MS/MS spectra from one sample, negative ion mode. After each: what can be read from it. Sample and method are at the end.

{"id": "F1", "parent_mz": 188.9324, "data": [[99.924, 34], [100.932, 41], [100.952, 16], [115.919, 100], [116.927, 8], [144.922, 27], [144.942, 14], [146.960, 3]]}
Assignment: Likely inorganic or metal-containing ion. Eluted at 0.1 min. Collision energy 21.5.

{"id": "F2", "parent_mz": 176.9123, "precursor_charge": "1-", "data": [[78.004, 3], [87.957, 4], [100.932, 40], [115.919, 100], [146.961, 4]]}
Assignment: Likely inorganic or metal-containing ion. Eluted at 0.1 min. Collision energy 21.5.

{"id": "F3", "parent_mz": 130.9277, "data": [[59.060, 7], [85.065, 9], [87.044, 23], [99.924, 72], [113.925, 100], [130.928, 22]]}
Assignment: Likely inorganic or metal-containing ion. Eluted at 0.1 min. Collision energy 21.5.

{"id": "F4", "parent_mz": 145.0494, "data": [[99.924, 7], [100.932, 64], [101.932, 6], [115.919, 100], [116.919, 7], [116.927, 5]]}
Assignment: Likely inorganic or metal-containing ion. The spectrum may be mixed. Eluted at 0.1 min. Collision energy 21.5.

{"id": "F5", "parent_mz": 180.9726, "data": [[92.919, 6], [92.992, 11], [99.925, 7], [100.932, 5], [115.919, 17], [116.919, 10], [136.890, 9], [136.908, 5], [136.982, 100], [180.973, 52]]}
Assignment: Likely inorganic or metal-containing ion. Eluted at 0.1 min. Collision energy 21.5.

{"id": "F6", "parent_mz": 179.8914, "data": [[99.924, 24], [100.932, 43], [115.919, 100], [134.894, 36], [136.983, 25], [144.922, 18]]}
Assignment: Likely inorganic or metal-containing ion. Eluted at 0.1 min. Collision energy 21.5.

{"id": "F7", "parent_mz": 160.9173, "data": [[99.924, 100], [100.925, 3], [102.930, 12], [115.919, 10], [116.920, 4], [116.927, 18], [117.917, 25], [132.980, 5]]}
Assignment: Likely inorganic or metal-containing ion. Eluted at 0.1 min. Collision energy 21.5.

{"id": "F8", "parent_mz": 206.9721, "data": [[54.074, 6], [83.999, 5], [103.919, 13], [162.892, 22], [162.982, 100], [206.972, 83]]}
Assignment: Likely inorganic or metal-containing ion. This scan alone may not settle the call. Eluted at 0.1 min. Collision energy 21.5.

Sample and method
Organism: Solanum lycopersicum
Instrument: Thermo Q Exactive Plus Orbitrap
This injection: extract: isopropanol/chloroform/methanol lipid extraction; method: C30 reversed phase, negative mode; material: roots; treatment: hypoxia (48 h waterlogging); strain: Moneymaker; chromatography: Reversed phase; Thermo Accucore C30 (150 x 2.1mm,2.6um)
Study: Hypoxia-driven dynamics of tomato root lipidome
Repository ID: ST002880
